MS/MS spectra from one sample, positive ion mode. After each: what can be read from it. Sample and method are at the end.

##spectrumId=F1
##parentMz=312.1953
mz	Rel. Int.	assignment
177.092	4.9	C11H13O2+
185.085	3.6
190.073	4.3
191.005	5.6
191.137	7.0
193.112	4.4
195.152	7.6
203.058	6.0
203.092	6.2
211.214	5.6
213.033	4.7
213.090	100.0	C14H13O2+ loss of C6H13N
214.090	13.9
217.054	5.0
224.166	4.3
228.231	5.7
230.002	4.0
232.083	3.1
246.216	2.1
251.071	4.5
265.995	5.6
269.061	10.1
270.188	5.9
275.056	4.2
279.024	4.6
283.133	4.9
284.002	4.8
285.091	4.0
292.194	4.6
294.102	5.3
312.191	2.8
Tentative composition C20H26NO2+. Elutes at 4.4 min.

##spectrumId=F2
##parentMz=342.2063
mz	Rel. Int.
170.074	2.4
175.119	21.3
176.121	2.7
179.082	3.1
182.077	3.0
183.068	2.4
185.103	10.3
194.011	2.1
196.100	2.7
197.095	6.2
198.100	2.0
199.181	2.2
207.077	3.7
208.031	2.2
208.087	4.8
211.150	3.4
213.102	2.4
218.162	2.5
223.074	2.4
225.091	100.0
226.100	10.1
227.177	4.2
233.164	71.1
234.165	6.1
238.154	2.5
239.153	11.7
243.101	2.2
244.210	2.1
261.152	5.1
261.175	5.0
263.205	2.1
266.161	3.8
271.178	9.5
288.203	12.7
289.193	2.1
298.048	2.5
Tentative composition C21H28NO3+. This scan alone may not settle the call. Elutes at 3.7 min.

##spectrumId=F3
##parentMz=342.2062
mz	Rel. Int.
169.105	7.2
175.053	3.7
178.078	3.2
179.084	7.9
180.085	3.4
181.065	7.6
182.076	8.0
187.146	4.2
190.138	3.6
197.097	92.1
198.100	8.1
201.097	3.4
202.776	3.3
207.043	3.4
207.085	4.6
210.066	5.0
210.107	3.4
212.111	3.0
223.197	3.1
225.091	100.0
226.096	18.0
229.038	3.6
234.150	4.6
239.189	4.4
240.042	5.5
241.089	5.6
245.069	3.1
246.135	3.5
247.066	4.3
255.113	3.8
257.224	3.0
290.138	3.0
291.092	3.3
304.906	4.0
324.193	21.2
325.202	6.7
Composition C21H28NO3+; not identified further. Elutes at 4.0 min.

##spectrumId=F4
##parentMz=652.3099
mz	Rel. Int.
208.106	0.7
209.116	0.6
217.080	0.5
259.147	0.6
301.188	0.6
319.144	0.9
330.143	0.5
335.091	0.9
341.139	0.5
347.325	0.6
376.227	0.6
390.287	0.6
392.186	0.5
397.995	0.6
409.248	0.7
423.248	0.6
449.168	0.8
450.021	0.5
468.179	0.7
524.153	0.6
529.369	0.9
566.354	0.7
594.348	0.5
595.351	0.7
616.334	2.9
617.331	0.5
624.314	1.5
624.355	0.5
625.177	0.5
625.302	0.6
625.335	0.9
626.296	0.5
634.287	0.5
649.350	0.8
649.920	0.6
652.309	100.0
Losses from the precursor: CO to 624.314, HCl to 616.334. Elutes at 4.6 min.

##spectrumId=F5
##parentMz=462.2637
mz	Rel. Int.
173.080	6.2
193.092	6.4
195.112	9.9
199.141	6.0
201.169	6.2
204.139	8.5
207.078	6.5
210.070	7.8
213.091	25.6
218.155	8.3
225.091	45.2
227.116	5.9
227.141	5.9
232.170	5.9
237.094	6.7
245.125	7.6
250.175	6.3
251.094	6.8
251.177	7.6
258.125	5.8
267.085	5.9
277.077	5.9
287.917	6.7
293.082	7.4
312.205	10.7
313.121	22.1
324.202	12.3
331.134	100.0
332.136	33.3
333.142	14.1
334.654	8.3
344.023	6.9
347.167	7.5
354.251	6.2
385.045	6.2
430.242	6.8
Tentative composition C29H36NO4+. Elutes at 4.7 min.

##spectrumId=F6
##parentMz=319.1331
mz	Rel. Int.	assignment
165.067	3.1
169.102	10.3	C13H13+
176.065	3.9
178.077	17.3	C14H10+•
179.084	37.6
180.089	4.5
181.065	24.3	C13H9O+
182.072	44.8	C13H10O+•
183.075	7.3
195.080	2.4
197.096	100.0	C14H13O+
198.100	12.0
207.080	10.0	C15H11O+
210.069	5.4
225.090	23.5	C15H13O2+ loss of C6H6O
226.097	5.0
Likely formula C21H18O3 ([M+H]+, ion C21H19O3+). Elutes at 4.6 min.
Possible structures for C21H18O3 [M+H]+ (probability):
[4-[1-(4-hydroxyphenyl)-1-phenylethyl]phenyl] formate, CC(c1ccccc1)(c1ccc(O)cc1)c1ccc(OC=O)cc1: 0.11
none of these: 0.89

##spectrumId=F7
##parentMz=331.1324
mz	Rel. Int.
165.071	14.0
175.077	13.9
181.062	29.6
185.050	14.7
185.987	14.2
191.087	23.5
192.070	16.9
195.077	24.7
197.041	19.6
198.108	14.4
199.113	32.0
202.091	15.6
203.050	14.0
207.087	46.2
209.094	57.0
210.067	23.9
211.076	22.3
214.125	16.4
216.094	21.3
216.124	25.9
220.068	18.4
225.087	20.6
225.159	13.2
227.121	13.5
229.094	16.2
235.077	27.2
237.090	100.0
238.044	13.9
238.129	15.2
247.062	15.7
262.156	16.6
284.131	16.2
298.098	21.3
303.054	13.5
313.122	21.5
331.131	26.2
Tentative composition C22H19O3+. Some main peaks are unassigned, so the spectrum may be mixed. Elutes at 4.2 min.

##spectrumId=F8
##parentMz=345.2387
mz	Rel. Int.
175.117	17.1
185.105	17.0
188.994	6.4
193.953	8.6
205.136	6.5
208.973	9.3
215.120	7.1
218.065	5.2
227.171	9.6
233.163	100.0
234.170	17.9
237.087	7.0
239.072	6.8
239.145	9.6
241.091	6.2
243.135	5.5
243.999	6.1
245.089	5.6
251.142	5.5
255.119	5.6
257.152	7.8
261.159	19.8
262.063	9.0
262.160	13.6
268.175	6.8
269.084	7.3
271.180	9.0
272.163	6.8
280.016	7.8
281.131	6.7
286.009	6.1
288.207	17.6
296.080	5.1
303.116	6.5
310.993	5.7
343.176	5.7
Ranked ion formulas (unconfirmed): C17H33N2O5+ (score 0.09, explains 36%). Elutes at 3.5 min.

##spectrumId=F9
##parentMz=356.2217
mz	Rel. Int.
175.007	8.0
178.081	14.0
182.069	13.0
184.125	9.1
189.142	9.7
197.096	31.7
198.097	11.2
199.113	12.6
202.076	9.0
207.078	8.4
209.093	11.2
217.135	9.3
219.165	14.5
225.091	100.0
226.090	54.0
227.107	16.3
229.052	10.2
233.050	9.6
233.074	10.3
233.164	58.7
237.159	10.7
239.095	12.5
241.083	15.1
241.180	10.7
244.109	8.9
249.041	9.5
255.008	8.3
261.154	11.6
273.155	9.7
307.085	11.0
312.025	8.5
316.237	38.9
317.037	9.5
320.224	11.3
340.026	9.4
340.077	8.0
Tentative composition C22H30NO3+. Some main peaks are unassigned, so the spectrum may be mixed. Elutes at 4.1 min.

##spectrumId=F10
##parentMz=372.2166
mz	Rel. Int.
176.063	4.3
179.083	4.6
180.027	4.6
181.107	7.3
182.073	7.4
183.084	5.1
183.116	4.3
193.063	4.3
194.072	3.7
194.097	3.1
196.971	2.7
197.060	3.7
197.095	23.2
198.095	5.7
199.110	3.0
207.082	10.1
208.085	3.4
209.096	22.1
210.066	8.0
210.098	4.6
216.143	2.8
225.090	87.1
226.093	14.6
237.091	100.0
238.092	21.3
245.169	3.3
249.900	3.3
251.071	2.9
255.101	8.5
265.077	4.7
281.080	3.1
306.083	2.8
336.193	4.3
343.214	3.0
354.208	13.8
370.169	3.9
Tentative composition C22H30NO4+. Elutes at 3.5 min.

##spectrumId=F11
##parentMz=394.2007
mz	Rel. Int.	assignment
169.108	10.0
178.072	9.1
179.088	22.7
189.090	10.7	C12H13O2+
192.064	8.9
194.072	7.6
197.096	26.5	C14H13O+
198.100	9.3
200.086	8.3
207.077	30.7
207.974	9.0
209.092	12.2
210.049	7.9
214.077	8.5
217.116	8.4
218.105	7.7
225.091	93.0	C15H13O2+
225.984	9.8
226.093	15.8
237.091	100.0	C16H13O2+
238.093	19.8
243.993	17.2
245.071	7.6
251.276	7.8
259.921	15.1
262.077	11.2
294.126	9.5	C22H16N+
306.104	7.6
309.203	9.3
312.099	7.9
313.113	11.3
325.118	8.5
331.126	61.5
335.050	8.3
337.132	7.5
338.180	7.7
Tentative composition C24H28NO4+. Elutes at 3.5 min.

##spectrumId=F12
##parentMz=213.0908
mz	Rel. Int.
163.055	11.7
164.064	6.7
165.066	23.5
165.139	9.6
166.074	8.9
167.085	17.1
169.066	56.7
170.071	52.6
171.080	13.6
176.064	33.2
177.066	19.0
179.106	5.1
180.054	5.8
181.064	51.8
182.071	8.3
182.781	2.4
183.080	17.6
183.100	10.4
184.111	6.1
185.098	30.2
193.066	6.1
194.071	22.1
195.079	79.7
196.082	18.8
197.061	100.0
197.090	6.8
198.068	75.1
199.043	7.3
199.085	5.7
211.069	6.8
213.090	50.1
Tentative composition C14H13O2+. This spectrum alone may not be enough to confirm it. Elutes at 3.7 min.

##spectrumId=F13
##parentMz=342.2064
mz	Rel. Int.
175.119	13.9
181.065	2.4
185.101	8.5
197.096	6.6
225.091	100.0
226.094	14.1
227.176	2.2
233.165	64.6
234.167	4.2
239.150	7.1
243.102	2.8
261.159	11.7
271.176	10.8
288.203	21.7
Tentative composition C21H28NO3+. This scan alone may not settle the call. Some main peaks are unassigned, so the spectrum may be mixed. Elutes at 3.6 min.

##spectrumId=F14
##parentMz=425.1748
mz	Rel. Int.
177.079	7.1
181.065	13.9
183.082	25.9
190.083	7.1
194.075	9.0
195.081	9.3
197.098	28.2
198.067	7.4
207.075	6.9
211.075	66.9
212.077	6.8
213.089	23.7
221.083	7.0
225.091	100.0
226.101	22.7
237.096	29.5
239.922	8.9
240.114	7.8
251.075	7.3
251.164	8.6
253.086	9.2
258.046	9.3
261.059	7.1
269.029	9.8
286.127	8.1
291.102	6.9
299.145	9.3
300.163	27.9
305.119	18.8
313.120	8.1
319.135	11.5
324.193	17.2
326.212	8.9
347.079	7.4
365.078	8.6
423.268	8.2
Likely formula C28H24O4 ([M+H]+, ion C28H25O4+). Elutes at 4.0 min.

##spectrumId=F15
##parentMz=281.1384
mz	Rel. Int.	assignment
171.113	4.7
173.059	3.4
173.097	2.8
175.075	86.0	C11H11O2+
175.115	2.9
176.078	6.5
177.084	5.3
181.104	2.8
182.122	3.2
183.117	3.5
184.094	6.5
184.122	2.3
189.054	3.9
189.092	5.0
189.128	24.0	C13H17O+ loss of C2H4O4
190.131	7.0
191.107	4.3	C12H15O2+ loss of C3H6O3
199.112	30.8	C14H15O+ loss of CH6O4
200.116	4.8
201.134	3.7
202.092	8.1
203.070	100.0	C12H11O3+ loss of C3H10O2
204.074	22.2
216.078	2.1
217.120	24.8
218.127	6.8
227.105	7.2
228.106	3.6
245.116	20.1	C15H17O3+ loss of 2 H2O
263.136	2.9
Tentative composition C15H21O5+. Another ion of the same compound would help confirm this. Elutes at 4.1 min.

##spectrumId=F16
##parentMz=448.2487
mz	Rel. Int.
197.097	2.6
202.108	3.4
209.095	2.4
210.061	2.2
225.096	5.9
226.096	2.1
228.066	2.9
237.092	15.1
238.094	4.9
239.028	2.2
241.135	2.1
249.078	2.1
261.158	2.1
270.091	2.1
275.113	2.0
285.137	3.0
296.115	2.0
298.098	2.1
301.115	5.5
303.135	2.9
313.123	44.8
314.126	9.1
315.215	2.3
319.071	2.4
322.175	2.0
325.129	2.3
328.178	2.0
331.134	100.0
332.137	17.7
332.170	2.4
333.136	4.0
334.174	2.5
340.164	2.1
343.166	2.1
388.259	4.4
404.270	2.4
Tentative composition C28H34NO4+. Elutes at 4.1 min.

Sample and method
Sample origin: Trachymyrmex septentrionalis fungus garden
MS platform: maXis
Extract: dichloromethane/methanol
Material: fungus garden
Method: C18 reversed phase, ESI, maXis Q-TOF
Data set: NSF T septentrionalis Fungus Gardens Extracts 01
